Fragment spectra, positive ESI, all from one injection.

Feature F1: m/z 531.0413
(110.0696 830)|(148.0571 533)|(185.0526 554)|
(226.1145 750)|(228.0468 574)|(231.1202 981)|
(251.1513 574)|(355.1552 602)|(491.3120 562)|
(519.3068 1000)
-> No confident match or formula. Retention time: 168 s.

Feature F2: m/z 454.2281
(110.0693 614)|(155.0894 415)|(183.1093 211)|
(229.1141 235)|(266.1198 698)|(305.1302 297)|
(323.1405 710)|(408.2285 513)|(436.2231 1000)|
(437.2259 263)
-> Unknown. Retention time: 169 s.

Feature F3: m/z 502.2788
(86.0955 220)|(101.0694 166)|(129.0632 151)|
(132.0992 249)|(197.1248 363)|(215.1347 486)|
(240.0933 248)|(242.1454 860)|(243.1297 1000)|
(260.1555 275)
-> By mass alone: 86.0955 C5H12N+. Retention time: 170 s.

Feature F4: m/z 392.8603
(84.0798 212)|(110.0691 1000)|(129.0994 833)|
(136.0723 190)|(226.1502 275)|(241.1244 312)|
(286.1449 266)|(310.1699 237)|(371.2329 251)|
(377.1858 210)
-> By mass alone: 84.0798 C5H10N+. Retention time: 173 s.

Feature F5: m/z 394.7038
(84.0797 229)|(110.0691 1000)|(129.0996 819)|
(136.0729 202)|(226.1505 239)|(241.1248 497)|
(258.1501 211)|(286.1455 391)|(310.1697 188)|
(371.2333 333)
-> No confident match or formula. Retention time: 174 s.

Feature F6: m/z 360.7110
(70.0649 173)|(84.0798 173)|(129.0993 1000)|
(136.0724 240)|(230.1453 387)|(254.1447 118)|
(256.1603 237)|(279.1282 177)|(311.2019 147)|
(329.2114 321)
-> By mass alone: 84.0798 C5H10N+, 70.0649 C4H8N+. Retention time: 178 s.

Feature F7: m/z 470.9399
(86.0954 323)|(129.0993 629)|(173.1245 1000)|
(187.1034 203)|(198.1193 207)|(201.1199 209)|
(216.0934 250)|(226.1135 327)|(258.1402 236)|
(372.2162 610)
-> By mass alone: 86.0954 C5H12N+. Retention time: 178 s.

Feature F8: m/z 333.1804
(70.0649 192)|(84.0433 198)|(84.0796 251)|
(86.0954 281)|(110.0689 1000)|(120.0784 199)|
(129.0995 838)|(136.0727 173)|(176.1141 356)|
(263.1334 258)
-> Tentative composition C18H25N2O4+. This ion alone may not settle the call. Retention time: 180 s.

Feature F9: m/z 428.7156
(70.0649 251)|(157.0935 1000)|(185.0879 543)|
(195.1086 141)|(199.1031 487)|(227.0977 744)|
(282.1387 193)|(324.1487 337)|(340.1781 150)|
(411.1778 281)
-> By mass alone: 70.0649 C4H8N+. Retention time: 181 s.

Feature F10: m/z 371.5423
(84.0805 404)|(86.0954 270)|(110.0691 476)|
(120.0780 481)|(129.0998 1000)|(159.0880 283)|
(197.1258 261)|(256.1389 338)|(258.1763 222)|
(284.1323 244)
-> By mass alone: 86.0954 C5H12N+, 84.0805 C5H10N+. Retention time: 187 s.

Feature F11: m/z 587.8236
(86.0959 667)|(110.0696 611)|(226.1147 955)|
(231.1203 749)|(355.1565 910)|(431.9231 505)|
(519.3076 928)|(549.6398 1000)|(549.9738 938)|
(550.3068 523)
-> By mass alone: 86.0959 C5H12N+. Retention time: 189 s.

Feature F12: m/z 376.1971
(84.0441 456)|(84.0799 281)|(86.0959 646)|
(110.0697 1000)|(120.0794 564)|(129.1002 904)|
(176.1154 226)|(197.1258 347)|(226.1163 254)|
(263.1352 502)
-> By mass alone: 86.0959 C5H12N+, 84.0799 C5H10N+, 84.0441 C4H6NO+. Retention time: 190 s.

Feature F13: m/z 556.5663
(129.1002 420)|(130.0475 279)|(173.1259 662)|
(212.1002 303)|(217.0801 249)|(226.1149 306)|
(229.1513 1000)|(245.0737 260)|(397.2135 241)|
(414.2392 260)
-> No annotation. Retention time: 191 s.

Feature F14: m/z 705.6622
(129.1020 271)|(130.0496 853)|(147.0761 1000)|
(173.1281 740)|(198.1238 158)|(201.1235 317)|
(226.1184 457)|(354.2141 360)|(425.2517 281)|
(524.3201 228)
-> By mass alone: 147.0761 C5H11N2O3+, 130.0496 C5H8NO3+. Retention time: 201 s.

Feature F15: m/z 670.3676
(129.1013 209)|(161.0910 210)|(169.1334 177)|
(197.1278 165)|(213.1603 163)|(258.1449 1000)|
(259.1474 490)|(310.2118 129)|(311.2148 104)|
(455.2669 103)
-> By mass alone: 169.1334 C9H17N2O+, 161.0910 C6H13N2O3+. Retention time: 202 s.

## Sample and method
Organism or sample type: Mus musculus
Instrument: impact
Method: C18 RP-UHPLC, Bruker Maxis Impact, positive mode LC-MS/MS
